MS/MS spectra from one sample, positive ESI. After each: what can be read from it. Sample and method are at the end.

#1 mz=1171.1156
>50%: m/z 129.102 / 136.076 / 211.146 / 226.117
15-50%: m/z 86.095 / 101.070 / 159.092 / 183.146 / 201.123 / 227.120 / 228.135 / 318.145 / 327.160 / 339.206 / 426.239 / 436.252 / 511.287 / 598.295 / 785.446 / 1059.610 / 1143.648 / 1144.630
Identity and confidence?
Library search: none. No formula scored well. Low-mass fragments fit 159.092 C10H11N2+, 101.070 C4H9N2O+. Elutes at 5.1 min.

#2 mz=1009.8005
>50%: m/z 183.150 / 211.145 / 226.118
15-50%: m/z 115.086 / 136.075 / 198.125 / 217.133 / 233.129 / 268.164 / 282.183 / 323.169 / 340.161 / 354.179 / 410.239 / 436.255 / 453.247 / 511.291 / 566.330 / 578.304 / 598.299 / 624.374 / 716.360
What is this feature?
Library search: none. No formula scored well. Low-mass fragments fit 115.086 C5H11N2O+. Elutes at 5.0 min.

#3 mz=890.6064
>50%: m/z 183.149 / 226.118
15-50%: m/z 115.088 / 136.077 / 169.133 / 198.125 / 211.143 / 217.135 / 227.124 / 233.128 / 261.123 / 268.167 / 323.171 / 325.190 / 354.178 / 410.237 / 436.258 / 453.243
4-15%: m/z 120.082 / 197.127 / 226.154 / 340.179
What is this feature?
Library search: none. No formula scored well. Low-mass fragments fit 136.077 C8H10NO+, 120.082 C8H10N+, 115.088 C5H11N2O+. Elutes at 5.0 min.

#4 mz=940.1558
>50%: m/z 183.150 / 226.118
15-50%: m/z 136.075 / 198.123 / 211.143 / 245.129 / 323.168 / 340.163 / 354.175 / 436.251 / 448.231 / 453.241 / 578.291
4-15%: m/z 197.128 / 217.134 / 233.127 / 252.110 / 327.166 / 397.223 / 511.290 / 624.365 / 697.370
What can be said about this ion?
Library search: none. No formula scored well. Elutes at 5.0 min.

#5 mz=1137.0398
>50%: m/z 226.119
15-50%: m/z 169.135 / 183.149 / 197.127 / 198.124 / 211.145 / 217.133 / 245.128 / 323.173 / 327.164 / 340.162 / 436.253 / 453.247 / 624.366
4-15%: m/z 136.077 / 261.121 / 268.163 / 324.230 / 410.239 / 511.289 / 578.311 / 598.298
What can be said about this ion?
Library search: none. No formula scored well. Low-mass fragments fit 169.135 C9H17N2O+, 136.077 C8H10NO+. Elutes at 5.0 min.

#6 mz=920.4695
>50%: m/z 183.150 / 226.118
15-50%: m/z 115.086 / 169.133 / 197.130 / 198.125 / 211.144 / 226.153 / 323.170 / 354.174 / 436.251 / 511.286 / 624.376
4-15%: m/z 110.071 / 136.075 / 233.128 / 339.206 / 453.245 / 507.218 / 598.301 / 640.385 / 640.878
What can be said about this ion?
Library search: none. No formula scored well. Low-mass fragments fit 115.086 C5H11N2O+, 110.071 C5H8N3+. Elutes at 5.1 min.

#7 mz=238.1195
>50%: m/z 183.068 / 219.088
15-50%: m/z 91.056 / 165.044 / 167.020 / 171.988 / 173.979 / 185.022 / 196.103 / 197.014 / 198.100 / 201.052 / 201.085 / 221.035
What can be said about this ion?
Ion formula probably C14H17NNaO+. This ion alone may not settle the call. Elutes at 5.4 min.

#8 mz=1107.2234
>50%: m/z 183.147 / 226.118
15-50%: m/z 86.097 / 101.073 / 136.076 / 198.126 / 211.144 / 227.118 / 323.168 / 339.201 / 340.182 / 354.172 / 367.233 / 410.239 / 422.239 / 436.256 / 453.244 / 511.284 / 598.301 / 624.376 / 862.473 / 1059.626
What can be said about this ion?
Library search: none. No formula scored well. Low-mass fragments fit 86.097 C5H12N+. Elutes at 5.0 min.

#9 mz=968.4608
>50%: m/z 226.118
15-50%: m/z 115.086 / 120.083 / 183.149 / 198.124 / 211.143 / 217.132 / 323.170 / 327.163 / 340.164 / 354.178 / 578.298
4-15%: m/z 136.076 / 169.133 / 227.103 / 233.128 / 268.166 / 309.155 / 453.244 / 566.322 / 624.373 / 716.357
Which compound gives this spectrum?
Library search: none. No formula scored well. Low-mass fragments fit 115.086 C5H11N2O+. Elutes at 4.9 min.

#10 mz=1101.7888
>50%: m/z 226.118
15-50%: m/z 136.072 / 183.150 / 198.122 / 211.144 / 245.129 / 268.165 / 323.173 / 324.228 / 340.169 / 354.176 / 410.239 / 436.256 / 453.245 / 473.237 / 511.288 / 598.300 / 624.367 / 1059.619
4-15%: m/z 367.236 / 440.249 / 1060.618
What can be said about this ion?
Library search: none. No formula scored well. Elutes at 5.0 min.

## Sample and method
Species: Homo sapiens
Mass spectrometer: maXis
Method: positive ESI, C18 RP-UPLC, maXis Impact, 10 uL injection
Material: breast milk
Clinical group: healthy
Extract: methanol-water (4:1)
MassIVE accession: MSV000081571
